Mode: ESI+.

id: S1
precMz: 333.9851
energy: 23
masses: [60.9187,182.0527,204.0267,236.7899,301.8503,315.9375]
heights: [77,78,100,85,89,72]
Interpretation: Reads as inorganic or metal-containing ion. Confidence 0.65. RT = 0.4 min

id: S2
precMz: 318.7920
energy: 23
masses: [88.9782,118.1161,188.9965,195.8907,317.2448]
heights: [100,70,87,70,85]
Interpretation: Tentative composition C6H3Br2Cl2O+. Much of the strong signal is not assigned to this ion. RT = 0.8 min

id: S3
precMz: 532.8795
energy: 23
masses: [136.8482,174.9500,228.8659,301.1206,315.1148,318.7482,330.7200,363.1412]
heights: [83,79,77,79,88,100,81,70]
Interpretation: Reads as inorganic or metal-containing ion. Confidence 0.65. RT = 1.4 min

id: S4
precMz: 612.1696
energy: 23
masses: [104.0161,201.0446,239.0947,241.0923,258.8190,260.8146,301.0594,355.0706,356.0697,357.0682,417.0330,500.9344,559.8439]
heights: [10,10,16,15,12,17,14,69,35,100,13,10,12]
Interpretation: Tentative composition C30H30NO13+. This ion alone may not settle the call. RT = 1.8 min

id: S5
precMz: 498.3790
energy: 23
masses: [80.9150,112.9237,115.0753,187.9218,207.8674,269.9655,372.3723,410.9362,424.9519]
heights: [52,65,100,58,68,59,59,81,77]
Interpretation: Tentative composition C28H52NO6+. Much of the strong signal is not assigned to this ion. RT = 2.0 min

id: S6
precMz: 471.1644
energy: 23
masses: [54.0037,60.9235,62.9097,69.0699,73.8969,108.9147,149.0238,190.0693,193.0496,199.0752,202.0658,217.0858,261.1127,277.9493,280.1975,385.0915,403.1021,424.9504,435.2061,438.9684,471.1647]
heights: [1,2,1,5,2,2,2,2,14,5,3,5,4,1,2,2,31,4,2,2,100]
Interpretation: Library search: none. Formula: undetermined. Losses from the precursor: C5H8 to 403.1021. RT = 2.2 min

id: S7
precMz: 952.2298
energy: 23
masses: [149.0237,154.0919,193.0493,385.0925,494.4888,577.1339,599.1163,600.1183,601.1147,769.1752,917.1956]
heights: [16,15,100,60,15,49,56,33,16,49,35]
annotation: ["C8H5O3+",null,"C10H9O4+","C20H17O8+",null,"C30H25O12+",null,"C24H26NO17+",null,"C40H33O16+",null]
Interpretation: Tentative composition C48H42NO20+. Confidence 0.76. RT = 2.4 min

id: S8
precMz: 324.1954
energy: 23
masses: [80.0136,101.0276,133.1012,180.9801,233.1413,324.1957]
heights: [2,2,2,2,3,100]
annotation: ["C4H2NO+",null,"C10H13+",null,"C14H19NO2+•","C21H26NO2+ (precursor)"]
Interpretation: Tentative composition C21H26NO2+. Confidence 0.51. RT = 2.8 min

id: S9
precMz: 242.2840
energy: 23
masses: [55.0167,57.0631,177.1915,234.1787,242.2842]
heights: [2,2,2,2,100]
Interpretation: Tentative composition C16H36N+. RT = 2.9 min

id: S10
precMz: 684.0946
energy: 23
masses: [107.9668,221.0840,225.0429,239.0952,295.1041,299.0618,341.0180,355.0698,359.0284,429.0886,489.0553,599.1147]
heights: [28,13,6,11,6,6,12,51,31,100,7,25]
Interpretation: Reads as siloxane background ion. Confidence 0.95. The spectrum may be mixed. RT = 3.1 min

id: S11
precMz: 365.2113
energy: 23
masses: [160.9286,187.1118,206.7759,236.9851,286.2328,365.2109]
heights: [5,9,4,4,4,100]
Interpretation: Tentative composition C24H29O3+. RT = 3.2 min

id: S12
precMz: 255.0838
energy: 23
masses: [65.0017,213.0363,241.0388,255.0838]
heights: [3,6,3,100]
annotation: ["C4HO+","C13H9OS+ (loss of C3H6)",null,"C16H15OS+ (precursor)"]
Interpretation: [M+H]+ of C16H14OS; best candidate, uncertain: 2-Isopropylthioxanthone, CC(C)c1ccc2sc3ccccc3c(=O)c2c1. Confidence 0.65. RT = 4.2 min.
Possible structures for C16H14OS [M+H]+ (probability): 2-Isopropylthioxanthone, CC(C)c1ccc2sc3ccccc3c(=O)c2c1 65%; not listed 35%

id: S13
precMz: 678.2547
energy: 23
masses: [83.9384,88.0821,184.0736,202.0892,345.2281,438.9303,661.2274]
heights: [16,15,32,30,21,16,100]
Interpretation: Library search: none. Formula: undetermined. Losses from the precursor: NH3 to 661.2274. RT = 4.4 min

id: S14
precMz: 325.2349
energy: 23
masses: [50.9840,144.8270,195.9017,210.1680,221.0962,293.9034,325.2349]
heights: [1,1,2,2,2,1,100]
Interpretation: Tentative composition C17H34NaO4+. RT = 4.5 min

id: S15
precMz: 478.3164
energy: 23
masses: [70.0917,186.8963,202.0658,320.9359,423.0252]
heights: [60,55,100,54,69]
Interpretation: Tentative composition C27H44NO6+. RT = 4.5 min

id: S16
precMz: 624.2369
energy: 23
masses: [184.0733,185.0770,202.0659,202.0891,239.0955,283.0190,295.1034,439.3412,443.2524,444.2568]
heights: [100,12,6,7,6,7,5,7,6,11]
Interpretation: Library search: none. Formula: undetermined. The spectrum may be mixed. RT = 4.7 min

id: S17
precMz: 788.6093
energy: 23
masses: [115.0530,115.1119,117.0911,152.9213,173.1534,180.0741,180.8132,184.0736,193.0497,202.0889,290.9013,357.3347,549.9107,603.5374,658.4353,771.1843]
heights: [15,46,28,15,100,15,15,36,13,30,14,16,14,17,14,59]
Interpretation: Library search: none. Formula: undetermined. RT = 4.8 min

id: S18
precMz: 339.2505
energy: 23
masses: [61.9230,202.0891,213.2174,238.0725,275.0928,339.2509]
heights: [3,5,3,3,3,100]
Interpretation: Tentative composition C18H36NaO4+. RT = 4.9 min

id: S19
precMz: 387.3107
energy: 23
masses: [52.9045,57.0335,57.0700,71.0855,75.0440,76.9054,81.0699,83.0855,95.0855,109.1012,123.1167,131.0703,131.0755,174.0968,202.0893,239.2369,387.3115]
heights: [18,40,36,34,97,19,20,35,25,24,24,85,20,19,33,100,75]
annotation: [null,"C3H5O+","C4H9+","C5H11+","C3H7O2+",null,"C6H9+","C6H11+","C7H11+","C8H13+","C9H15+","C6H11O3+",null,null,null,"C16H31O+","C22H43O5+ (precursor)"]
Interpretation: Tentative composition C22H43O5+. RT = 5.0 min

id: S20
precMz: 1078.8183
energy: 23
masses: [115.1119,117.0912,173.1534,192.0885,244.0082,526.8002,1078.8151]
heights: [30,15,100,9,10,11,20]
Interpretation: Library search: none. Formula: undetermined. RT = 5.3 min

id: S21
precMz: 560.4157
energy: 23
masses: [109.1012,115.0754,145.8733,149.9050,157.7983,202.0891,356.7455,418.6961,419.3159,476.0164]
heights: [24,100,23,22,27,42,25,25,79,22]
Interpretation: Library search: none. Formula: undetermined. RT = 5.3 min

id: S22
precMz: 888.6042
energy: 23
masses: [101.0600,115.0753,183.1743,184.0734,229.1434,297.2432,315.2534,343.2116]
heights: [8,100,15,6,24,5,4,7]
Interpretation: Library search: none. Formula: undetermined. RT = 5.5 min

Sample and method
Sample origin: Homo sapiens
Instrument: Thermo Orbitrap Exploris 240
Preparation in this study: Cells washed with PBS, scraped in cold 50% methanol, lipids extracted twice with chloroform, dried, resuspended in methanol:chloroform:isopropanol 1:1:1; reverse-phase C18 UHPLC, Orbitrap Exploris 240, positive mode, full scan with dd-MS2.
Material: cultured fibroblast cells
Treatment: mock infection
Time: 48 hours post infection
Strain: HFF-hTERT fibroblasts
Sample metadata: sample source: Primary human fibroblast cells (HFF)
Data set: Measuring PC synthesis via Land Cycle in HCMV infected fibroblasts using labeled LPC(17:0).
